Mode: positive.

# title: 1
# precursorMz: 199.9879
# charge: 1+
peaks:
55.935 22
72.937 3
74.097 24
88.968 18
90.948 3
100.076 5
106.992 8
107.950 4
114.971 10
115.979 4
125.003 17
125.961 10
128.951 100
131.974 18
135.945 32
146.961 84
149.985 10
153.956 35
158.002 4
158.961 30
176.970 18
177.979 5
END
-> Likely inorganic or metal-containing ion. Estimated probability 0.80. RT 3.9 min.

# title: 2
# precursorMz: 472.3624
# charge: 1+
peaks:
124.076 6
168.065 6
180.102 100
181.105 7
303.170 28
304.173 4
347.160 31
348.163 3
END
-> Composition C26H50NO6+; not identified further. A better scan would help confirm this. Estimated probability 0.92. RT 3.8 min.
Peak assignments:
  180.102: C10H14NO2+
  168.065: C8H10NO3+

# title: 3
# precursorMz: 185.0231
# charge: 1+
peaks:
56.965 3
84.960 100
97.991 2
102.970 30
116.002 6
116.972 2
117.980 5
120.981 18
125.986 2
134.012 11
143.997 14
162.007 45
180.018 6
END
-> Likely calcium adduct ion: CaC5H9N2O3+. Estimated probability 0.93. RT 4.0 min.

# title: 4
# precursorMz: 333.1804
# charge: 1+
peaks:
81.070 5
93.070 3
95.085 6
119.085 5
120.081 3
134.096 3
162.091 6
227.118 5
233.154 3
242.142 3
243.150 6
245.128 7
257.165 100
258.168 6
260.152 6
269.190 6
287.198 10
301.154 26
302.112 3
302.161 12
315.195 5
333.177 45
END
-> Likely formula C18H24N2O4 ([M+H]+, ion C18H25N2O4+). Estimated probability 0.73. RT 3.9 min.
Peak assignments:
  333.177: C18H25N2O4+ (precursor)
  301.154: C17H21N2O3+
  257.165: C16H21N2O+
  245.128: C14H17N2O2+
  243.150: C15H19N2O+
  227.118: C14H15N2O+
  162.091: C10H12NO+
  119.085: C9H11+
  95.085: C7H11+
  81.070: C6H9+

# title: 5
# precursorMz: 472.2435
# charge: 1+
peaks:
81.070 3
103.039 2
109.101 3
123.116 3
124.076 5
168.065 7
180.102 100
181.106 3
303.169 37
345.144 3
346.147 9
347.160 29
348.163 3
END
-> Best ion formula, uncertain: C25H34N3O6+. Another ion of the same compound would help confirm this. Estimated probability 0.54. RT 3.8 min.
Peak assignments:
  347.160: C18H23N2O5+
  303.169: C17H23N2O3+
  180.102: C10H14NO2+
  168.065: C8H10NO3+
  124.076: C7H10NO+

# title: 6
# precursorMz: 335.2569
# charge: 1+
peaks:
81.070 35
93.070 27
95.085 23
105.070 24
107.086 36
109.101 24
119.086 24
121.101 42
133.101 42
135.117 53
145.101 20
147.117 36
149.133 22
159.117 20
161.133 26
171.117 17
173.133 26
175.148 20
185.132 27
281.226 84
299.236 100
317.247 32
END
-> [M+H]+ of C21H34O3; a weak lead is 11-Keto-pregnanediol, CC(O)C1CCC2C3CCC4CC(O)CCC4(C)C3C(=O)CC12C or something close to it. Class: Steroids and steroid derivatives. Estimated probability 0.63. RT 3.9 min.
Peak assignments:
  317.247: C21H33O2+
  299.236: C21H31O+
  281.226: C21H29+
  175.148: C13H19+
  173.133: C13H17+
  171.117: C13H15+
  161.133: C12H17+
  159.117: C12H15+
  149.133: C11H17+
  147.117: C11H15+
  145.101: C11H13+
  135.117: C10H15+
  133.101: C10H13+
  121.101: C9H13+
  119.086: C9H11+
  109.101: C8H13+
  107.086: C8H11+
  105.070: C8H9+
  95.085: C7H11+
  93.070: C7H9+
  81.070: C6H9+

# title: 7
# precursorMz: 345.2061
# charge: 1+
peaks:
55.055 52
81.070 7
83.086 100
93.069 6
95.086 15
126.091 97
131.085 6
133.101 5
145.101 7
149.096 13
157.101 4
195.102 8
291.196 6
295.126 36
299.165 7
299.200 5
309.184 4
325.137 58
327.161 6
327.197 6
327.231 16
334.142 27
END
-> Composition C21H29O4+; not identified further. Another ion of the same compound would help confirm this. Some main peaks are unassigned, so the spectrum may be mixed. RT 3.9 min.

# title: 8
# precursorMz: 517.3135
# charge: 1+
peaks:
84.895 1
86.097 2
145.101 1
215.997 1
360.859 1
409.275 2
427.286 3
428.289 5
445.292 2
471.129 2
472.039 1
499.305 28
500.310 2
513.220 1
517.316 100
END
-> Best ion formula, uncertain: C28H46NaO7+. Estimated probability 0.74. RT 3.9 min.
Candidates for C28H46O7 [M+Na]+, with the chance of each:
  Makisteron-A, CC(CC(O)C(C)(O)C1CCC2(O)C3=CC(=O)C4CC(O)C(O)CC4(C)C3CCC12C)C(C)(C)O 0.09
  makisterone B, CC(CO)C(C)CC(O)C(C)(O)C1CCC2(O)C3=CC(=O)C4CC(O)C(O)CC4(C)C3CCC12C 0.05
  Panuosterone, CC(C)C(C)(O)CC(O)C(C)(O)C1CCC2(O)C3=CC(=O)C4CC(O)C(O)CC4(C)C3CCC12C 0.03
  not listed 0.83
Peak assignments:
  517.316: C28H46NaO7+ (precursor)
  499.305: C28H44NaO6+
  445.292: C25H42NaO5+
  428.289: C25H41NaO4+•
  427.286: C27H39O4+
  145.101: C11H13+

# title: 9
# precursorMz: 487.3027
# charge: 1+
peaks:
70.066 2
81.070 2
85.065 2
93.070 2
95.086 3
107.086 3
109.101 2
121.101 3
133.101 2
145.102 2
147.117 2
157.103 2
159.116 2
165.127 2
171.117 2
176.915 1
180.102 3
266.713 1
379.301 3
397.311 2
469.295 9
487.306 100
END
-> Low-mass fragments fit 171.117 C13H15+, 159.116 C12H15+, 147.117 C11H15+, 133.101 C10H13+, 121.101 C9H13+, 109.101 C8H13+, 107.086 C8H11+, 95.086 C7H11+, 93.070 C7H9+, 85.065 C5H9O+, 81.070 C6H9+. RT 3.9 min.

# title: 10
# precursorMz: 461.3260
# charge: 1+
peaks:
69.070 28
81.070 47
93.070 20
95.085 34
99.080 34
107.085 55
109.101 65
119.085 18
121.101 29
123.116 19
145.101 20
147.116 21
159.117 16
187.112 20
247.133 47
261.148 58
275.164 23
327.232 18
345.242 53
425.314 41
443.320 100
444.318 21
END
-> Composition C28H45O5+; not identified further. Estimated probability 0.99. RT 3.9 min.
Peak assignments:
  345.242: C22H33O3+
  327.232: C22H31O2+
  275.164: C17H23O3+
  261.148: C16H21O3+
  247.133: C15H19O3+
  187.112: C13H15O+
  159.117: C12H15+
  147.116: C11H15+
  145.101: C11H13+
  123.116: C9H15+
  121.101: C9H13+
  119.085: C9H11+
  109.101: C8H13+
  107.085: C8H11+
  99.080: C6H11O+
  95.085: C7H11+
  93.070: C7H9+
  81.070: C6H9+
  69.070: C5H9+

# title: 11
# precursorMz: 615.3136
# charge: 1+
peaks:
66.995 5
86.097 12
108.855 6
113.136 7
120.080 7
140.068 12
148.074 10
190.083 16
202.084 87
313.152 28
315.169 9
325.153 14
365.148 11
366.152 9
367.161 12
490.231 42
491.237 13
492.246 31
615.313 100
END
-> [M+Na]+ of C33H44N4O6; best candidate, uncertain: Urobilinogen, CCC1=C(C)C(Cc2[nH]c(Cc3[nH]c(CC4NC(=O)C(C)=C4CC)c(C)c3CCC(=O)O)c(CCC(=O)O)c2C)NC1=O. Estimated probability 0.66. RT 3.9 min.
Candidates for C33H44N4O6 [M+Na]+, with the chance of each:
  Urobilinogen, CCC1=C(C)C(Cc2[nH]c(Cc3[nH]c(CC4NC(=O)C(C)=C4CC)c(C)c3CCC(=O)O)c(CCC(=O)O)c2C)NC1=O 0.66
  CCC1=C(C)C(Cc2[nH]c(Cc3[nH]c(CC4NC(=O)C(CC)=C4C)c(C)c3CCC(=O)O)c(CCC(=O)O)c2C)NC1=O 0.08
  not listed 0.26
Peak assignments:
  615.313: C33H44N4NaO6+ (precursor)
  492.246: C26H35N3NaO5+
  490.231: C26H33N3NaO5+
  367.161: C16H23N4O6+
  365.148: C19H22N2NaO4+
  325.153: C17H22N2NaO3+
  315.169: C16H24N2NaO3+
  202.084: C10H13NNaO2+
  148.074: C7H11NNaO+
  140.068: C5H11NNaO2+
  120.080: C8H10N+
  86.097: C5H12N+

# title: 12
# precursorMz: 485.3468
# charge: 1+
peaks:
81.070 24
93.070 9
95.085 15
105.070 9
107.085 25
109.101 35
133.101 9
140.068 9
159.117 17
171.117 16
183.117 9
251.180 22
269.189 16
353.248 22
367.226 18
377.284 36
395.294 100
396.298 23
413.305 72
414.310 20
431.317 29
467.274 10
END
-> Best ion formula, uncertain: C27H49O7+. Estimated probability 0.59. RT 3.8 min.
Peak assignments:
  413.305: C27H41O3+
  395.294: C27H39O2+
  353.248: C24H33O2+
  251.180: C19H23+
  183.117: C14H15+
  171.117: C13H15+
  159.117: C12H15+
  133.101: C10H13+
  109.101: C8H13+
  107.085: C8H11+
  105.070: C8H9+
  95.085: C7H11+
  93.070: C7H9+
  81.070: C6H9+

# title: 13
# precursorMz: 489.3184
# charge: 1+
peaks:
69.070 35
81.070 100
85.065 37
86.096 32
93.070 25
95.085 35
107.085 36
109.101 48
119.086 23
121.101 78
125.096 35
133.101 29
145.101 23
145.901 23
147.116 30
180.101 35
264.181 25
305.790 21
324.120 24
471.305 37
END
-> Low-mass fragments fit 145.101 C11H13+, 133.101 C10H13+, 125.096 C8H13O+, 121.101 C9H13+, 119.086 C9H11+, 109.101 C8H13+, 107.085 C8H11+, 95.085 C7H11+, 93.070 C7H9+, 86.096 C5H12N+, 85.065 C5H9O+, 81.070 C6H9+, 69.070 C5H9+. Commonly read as 86.096 (leucine or isoleucine immonium), though other structures fit. Candidate ion formulas, none certain: C24H45N2O8+ (score 0.21, explains 78%). RT 3.9 min.

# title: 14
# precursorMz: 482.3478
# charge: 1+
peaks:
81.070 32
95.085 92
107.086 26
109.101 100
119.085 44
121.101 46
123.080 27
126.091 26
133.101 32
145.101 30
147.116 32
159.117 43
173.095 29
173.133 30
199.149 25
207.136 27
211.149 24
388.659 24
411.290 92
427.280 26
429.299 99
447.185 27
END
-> Best ion formula, uncertain: C27H48NO6+. This spectrum alone may not be enough to confirm it. Estimated probability 0.59. RT 4.0 min.
Peak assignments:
  429.299: C27H41O4+
  411.290: C27H39O3+
  211.149: C16H19+
  173.133: C13H17+
  159.117: C12H15+
  147.116: C11H15+
  145.101: C11H13+
  133.101: C10H13+
  123.080: C8H11O+
  121.101: C9H13+
  119.085: C9H11+
  109.101: C8H13+
  107.086: C8H11+
  95.085: C7H11+
  81.070: C6H9+

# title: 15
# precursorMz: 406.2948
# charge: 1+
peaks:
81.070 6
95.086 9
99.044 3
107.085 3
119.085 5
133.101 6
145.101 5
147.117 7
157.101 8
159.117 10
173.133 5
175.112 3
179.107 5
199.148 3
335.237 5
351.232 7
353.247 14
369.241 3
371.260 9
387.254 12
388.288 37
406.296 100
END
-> Best ion formula, uncertain: C24H40NO4+. Estimated probability 0.81. RT 3.9 min.
Peak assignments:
  406.296: C24H40NO4+ (precursor)
  353.247: C24H33O2+
  335.237: C24H31O+
  199.148: C15H19+
  179.107: C11H15O2+
  175.112: C12H15O+
  173.133: C13H17+
  159.117: C12H15+
  157.101: C12H13+
  147.117: C11H15+
  145.101: C11H13+
  133.101: C10H13+
  119.085: C9H11+
  107.085: C8H11+
  99.044: C5H7O2+
  95.086: C7H11+
  81.070: C6H9+

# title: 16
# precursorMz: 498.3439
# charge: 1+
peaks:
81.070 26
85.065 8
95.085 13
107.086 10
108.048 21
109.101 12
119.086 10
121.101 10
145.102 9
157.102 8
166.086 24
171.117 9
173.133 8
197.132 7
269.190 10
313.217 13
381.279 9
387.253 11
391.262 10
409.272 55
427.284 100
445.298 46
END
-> Best ion formula, uncertain: C27H48NO7+. Estimated probability 0.89. RT 3.9 min.
Peak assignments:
  427.284: C27H39O4+
  387.253: C24H35O4+
  381.279: C26H37O2+
  269.190: C19H25O+
  197.132: C15H17+
  173.133: C13H17+
  171.117: C13H15+
  166.086: C9H12NO2+
  157.102: C12H13+
  145.102: C11H13+
  121.101: C9H13+
  119.086: C9H11+
  109.101: C8H13+
  107.086: C8H11+
  95.085: C7H11+
  85.065: C5H9O+
  81.070: C6H9+

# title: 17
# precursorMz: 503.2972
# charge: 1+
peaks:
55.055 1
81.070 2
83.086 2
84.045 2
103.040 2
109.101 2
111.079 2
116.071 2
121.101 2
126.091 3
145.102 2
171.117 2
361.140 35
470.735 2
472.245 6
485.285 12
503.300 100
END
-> Best ion formula, uncertain: C27H44NaO7+. Another ion of the same compound would help confirm this. RT 3.9 min.

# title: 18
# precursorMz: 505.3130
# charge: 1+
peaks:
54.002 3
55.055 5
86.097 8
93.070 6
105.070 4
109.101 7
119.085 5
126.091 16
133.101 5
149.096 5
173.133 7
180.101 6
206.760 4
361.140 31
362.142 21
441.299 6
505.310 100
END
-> Mass differences fit CH2O2 + H2O to 441.299. Low-mass fragments fit 173.133 C13H17+, 149.096 C10H13O+, 133.101 C10H13+, 126.091 C7H12NO+, 119.085 C9H11+, 109.101 C8H13+, 105.070 C8H9+, 93.070 C7H9+, 86.097 C5H12N+, 55.055 C4H7+. Commonly read as 86.097 (leucine or isoleucine immonium), though other structures fit. RT 3.9 min.

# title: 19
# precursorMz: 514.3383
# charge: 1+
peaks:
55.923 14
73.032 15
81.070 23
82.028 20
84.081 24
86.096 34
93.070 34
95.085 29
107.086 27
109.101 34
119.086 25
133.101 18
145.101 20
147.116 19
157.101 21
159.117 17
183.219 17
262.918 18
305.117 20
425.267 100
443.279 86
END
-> Composition C27H48NO8+; not identified further. A better scan would help confirm this. Estimated probability 0.91. RT 3.8 min.
Peak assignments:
  443.279: C27H39O5+
  425.267: C27H37O4+
  159.117: C12H15+
  157.101: C12H13+
  147.116: C11H15+
  145.101: C11H13+
  133.101: C10H13+
  119.086: C9H11+
  109.101: C8H13+
  107.086: C8H11+
  95.085: C7H11+
  93.070: C7H9+
  81.070: C6H9+

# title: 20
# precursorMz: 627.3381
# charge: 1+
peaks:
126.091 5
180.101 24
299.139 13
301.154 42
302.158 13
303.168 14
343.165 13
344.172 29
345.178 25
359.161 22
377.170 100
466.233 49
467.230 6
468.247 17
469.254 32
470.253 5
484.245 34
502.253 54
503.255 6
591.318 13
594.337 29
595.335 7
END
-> Likely formula C33H46N4O8 ([M+H]+, ion C33H47N4O8+). Estimated probability 0.88. RT 3.9 min.
Peak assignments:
  591.318: C33H43N4O6+
  502.253: C26H36N3O7+
  484.245: C26H34N3O6+
  469.254: C23H37N2O8+
  468.247: C23H36N2O8+•
  467.230: C25H31N4O5+
  466.233: C26H32N3O5+
  377.170: C19H25N2O6+
  359.161: C19H23N2O5+
  345.178: C14H25N4O6+
  344.172: C19H24N2O4+•
  343.165: C19H23N2O4+
  301.154: C17H21N2O3+
  299.139: C17H19N2O3+
  180.101: C10H14NO2+
  126.091: C7H12NO+

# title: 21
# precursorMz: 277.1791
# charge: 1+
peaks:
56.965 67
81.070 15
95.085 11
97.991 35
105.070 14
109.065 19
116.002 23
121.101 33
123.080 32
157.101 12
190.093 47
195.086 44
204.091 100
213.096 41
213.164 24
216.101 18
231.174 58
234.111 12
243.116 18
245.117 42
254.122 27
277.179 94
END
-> Composition C17H25O3+; not identified further. A better scan would help confirm this. Some main peaks are unassigned, so the spectrum may be mixed. RT 3.8 min.

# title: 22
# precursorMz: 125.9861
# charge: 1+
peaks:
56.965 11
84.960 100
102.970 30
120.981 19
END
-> Likely calcium adduct ion: CaC3H4NO2+. Estimated probability 0.65. RT 3.8 min.

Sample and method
Species: Rattus norvegicus
Mass spectrometer: maXis
Sample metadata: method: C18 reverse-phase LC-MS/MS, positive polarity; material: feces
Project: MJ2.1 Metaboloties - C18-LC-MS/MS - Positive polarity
Tags: MJ2.1 metabolites
